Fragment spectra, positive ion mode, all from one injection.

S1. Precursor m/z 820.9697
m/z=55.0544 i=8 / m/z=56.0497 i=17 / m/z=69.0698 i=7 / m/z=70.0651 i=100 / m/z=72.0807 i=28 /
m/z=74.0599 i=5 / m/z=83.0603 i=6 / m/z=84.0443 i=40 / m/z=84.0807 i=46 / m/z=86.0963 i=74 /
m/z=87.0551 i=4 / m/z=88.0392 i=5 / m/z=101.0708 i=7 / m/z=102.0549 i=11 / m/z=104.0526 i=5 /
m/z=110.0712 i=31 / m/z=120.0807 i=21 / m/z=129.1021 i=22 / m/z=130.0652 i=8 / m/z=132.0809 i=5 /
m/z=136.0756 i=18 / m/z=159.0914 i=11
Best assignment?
By mass alone: 159.0914 C10H11N2+, 136.0756 C8H10NO+, 132.0809 C9H10N+, 130.0652 C9H8N+, 110.0712 C5H8N3+, 102.0549 C4H8NO2+, 101.0708 C4H9N2O+, 88.0392 C3H6NO2+, 86.0963 C5H12N+, 84.0807 C5H10N+, 84.0443 C4H6NO+, 83.0603 C4H7N2+, 74.0599 C3H8NO+, 72.0807 C4H10N+, 70.0651 C4H8N+, 69.0698 C5H9+, 56.0497 C3H6N+, 55.0544 C4H7+. Commonly read as 136.0756 (tyrosine immonium), 110.0712 (histidine immonium), 86.0963 (leucine or isoleucine immonium), though other structures fit. It comes off at 5.1 min.

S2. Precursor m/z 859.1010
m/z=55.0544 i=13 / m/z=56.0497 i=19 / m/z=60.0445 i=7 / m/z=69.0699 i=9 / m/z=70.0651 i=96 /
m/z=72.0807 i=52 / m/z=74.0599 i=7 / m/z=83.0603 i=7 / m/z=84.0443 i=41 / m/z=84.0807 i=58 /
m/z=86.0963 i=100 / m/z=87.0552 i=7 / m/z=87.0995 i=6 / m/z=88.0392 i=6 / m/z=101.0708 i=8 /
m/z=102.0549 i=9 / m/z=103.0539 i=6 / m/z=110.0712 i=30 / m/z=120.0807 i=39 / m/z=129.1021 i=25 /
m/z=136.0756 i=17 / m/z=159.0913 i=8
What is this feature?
By mass alone: 159.0913 C10H11N2+, 136.0756 C8H10NO+, 110.0712 C5H8N3+, 103.0539 C8H7+, 102.0549 C4H8NO2+, 101.0708 C4H9N2O+, 88.0392 C3H6NO2+, 87.0552 C3H7N2O+, 86.0963 C5H12N+, 84.0807 C5H10N+, 84.0443 C4H6NO+, 83.0603 C4H7N2+, 74.0599 C3H8NO+, 72.0807 C4H10N+, 70.0651 C4H8N+, 69.0699 C5H9+, 60.0445 C2H6NO+, 56.0497 C3H6N+, 55.0544 C4H7+. Commonly read as 136.0756 (tyrosine immonium), 110.0712 (histidine immonium), 86.0963 (leucine or isoleucine immonium), though other structures fit. It comes off at 5.1 min.

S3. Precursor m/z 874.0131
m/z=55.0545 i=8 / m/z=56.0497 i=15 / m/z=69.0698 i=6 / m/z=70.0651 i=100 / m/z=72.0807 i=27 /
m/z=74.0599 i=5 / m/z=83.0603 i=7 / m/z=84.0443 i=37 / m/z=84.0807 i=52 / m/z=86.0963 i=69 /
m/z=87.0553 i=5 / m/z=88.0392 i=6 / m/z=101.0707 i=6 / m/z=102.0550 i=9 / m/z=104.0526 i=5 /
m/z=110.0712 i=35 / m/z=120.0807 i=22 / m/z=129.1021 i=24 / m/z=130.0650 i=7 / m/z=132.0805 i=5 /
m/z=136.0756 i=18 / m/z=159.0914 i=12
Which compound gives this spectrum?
By mass alone: 159.0914 C10H11N2+, 136.0756 C8H10NO+, 130.0650 C9H8N+, 110.0712 C5H8N3+, 102.0550 C4H8NO2+, 101.0707 C4H9N2O+, 88.0392 C3H6NO2+, 86.0963 C5H12N+, 84.0807 C5H10N+, 84.0443 C4H6NO+, 83.0603 C4H7N2+, 74.0599 C3H8NO+, 72.0807 C4H10N+, 70.0651 C4H8N+, 69.0698 C5H9+, 56.0497 C3H6N+, 55.0545 C4H7+. Commonly read as 136.0756 (tyrosine immonium), 110.0712 (histidine immonium), 86.0963 (leucine or isoleucine immonium), though other structures fit. It comes off at 5.1 min.

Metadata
Source: Mus musculus
Mass spectrometer: Q Exactive
Genotype: Baat knockout
Extract: 70% methanol
Material: feces
Study: BAAT knockout mouse metabolome
MassIVE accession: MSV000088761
